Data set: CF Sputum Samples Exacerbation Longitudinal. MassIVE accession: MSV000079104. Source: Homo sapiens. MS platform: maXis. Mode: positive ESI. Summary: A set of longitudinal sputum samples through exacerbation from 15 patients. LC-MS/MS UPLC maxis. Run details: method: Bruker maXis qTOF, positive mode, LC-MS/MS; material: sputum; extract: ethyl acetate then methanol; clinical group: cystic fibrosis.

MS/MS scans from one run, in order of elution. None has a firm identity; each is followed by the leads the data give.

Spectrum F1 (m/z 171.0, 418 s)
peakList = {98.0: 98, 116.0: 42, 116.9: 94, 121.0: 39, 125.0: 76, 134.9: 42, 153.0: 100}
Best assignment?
Reads as inorganic or metal-containing ion.

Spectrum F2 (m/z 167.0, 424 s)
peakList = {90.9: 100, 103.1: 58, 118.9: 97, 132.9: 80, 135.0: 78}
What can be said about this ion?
Reads as inorganic or metal-containing ion.

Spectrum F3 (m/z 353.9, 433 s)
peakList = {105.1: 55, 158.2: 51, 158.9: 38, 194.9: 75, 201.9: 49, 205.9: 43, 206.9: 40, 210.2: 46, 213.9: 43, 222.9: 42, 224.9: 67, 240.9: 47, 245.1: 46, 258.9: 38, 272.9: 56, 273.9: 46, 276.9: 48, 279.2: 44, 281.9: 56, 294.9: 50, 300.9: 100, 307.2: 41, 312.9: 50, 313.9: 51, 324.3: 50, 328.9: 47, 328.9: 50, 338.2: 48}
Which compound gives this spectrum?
Reads as inorganic or metal-containing ion.

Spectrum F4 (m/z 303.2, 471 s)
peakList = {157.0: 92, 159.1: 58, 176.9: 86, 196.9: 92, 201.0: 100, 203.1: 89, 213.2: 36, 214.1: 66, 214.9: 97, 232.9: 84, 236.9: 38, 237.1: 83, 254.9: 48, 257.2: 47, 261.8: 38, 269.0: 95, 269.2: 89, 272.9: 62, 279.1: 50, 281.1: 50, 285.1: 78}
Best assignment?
Tentative composition C18H32NaO2+. This ion alone may not settle the call.

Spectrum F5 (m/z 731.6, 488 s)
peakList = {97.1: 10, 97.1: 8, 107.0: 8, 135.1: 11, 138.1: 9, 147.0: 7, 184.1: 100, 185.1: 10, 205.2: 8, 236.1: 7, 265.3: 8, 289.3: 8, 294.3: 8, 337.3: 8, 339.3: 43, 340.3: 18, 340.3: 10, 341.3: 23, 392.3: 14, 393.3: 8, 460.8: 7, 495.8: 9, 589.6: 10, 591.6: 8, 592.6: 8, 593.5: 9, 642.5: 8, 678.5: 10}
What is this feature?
Tentative composition C41H81NO7P+. The selected precursor is its M+1 isotope peak.

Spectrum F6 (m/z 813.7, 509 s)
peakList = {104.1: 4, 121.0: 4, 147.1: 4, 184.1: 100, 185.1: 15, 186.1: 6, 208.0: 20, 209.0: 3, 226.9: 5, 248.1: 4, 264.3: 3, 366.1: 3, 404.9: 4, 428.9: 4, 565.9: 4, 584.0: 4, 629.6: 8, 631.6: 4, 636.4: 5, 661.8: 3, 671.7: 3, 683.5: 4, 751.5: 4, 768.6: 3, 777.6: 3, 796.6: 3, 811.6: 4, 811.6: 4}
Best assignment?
Probably SM 42:2;O2, C47H93N2O6P, as [M+H]+.

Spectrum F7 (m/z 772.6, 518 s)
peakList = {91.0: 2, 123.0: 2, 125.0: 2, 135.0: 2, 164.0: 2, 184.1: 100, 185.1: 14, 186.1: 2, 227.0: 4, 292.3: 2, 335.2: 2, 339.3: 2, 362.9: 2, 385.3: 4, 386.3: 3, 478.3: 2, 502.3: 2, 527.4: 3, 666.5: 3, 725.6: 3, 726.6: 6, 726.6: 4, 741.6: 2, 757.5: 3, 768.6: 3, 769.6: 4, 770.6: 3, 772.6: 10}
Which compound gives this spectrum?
Probably PC O-36:2, C44H86NO7P, as [M+H]+.

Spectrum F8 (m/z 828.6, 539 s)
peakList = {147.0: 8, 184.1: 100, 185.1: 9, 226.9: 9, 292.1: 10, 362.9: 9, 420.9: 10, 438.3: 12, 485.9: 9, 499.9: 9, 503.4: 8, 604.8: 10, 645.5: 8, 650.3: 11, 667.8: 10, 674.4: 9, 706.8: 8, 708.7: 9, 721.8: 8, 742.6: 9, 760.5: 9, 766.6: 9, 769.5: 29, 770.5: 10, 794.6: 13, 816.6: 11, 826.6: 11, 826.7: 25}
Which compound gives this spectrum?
C48H79NO8P+; most likely C48H78NO8P as [M+H]+. No structure assigned.

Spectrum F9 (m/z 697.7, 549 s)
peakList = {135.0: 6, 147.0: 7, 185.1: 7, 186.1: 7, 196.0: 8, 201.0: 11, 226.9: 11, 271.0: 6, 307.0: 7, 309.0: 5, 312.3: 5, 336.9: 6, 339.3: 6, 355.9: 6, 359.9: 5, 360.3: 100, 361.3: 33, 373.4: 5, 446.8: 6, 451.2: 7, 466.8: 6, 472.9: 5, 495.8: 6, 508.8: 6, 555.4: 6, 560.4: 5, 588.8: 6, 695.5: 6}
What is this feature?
Tentative composition C44H86N2NaO2+. A better scan would help confirm this.

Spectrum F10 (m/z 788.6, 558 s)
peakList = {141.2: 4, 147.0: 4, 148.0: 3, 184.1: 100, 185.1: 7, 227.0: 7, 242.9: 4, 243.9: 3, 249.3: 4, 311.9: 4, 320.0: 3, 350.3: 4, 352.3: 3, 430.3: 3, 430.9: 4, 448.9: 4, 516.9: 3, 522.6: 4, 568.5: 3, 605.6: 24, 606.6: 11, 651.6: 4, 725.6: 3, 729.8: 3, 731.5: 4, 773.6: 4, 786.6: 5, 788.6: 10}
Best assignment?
Tentative composition C44H87NO8P+.

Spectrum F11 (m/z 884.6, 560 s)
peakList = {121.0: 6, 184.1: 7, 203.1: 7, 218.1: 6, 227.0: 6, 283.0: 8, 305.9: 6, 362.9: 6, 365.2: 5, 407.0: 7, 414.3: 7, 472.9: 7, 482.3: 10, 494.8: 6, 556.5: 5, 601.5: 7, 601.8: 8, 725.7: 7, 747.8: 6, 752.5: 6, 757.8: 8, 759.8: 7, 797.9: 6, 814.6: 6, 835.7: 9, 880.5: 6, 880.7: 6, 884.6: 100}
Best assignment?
Ion formula C46H87NNaO13+; adduct and structure open. This ion alone may not settle the call.

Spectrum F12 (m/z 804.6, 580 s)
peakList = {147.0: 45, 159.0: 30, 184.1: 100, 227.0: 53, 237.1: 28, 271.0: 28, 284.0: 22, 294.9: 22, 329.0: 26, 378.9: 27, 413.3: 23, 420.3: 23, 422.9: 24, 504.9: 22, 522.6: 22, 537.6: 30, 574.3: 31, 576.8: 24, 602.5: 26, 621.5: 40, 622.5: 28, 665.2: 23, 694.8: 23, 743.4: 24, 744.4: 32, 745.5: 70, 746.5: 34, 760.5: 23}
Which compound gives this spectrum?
Tentative composition C44H80NNaO8P+. This ion alone may not settle the call.

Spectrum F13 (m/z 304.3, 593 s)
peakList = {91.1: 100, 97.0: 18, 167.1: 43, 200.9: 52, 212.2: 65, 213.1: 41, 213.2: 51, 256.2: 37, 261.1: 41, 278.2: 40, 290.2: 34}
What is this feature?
Tentative composition C21H38N+.

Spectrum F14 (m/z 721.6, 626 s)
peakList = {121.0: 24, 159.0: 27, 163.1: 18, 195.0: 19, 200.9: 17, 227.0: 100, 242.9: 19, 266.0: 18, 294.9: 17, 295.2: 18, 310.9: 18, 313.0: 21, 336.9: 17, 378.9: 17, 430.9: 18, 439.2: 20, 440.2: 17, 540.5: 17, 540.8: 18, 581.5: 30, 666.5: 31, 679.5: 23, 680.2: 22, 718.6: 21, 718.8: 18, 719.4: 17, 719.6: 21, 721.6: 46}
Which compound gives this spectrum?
Tentative composition C40H83NO7P+. The selected precursor is its M+1 isotope peak.

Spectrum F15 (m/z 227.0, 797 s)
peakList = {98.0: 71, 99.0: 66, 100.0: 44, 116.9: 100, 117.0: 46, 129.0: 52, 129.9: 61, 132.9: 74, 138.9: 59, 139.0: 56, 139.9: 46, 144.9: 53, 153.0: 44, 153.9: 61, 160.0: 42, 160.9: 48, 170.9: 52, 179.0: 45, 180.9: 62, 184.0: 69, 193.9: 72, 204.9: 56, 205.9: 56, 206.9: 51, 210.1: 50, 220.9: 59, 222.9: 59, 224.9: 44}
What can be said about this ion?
Reads as inorganic or metal-containing ion.

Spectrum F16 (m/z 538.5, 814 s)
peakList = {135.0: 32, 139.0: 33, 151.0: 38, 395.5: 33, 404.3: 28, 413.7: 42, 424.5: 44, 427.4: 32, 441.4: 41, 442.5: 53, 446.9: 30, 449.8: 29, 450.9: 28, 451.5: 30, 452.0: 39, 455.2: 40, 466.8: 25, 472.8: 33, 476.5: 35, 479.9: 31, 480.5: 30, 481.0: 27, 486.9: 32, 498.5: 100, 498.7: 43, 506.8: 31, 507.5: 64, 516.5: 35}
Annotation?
Reads as inorganic or metal-containing ion.
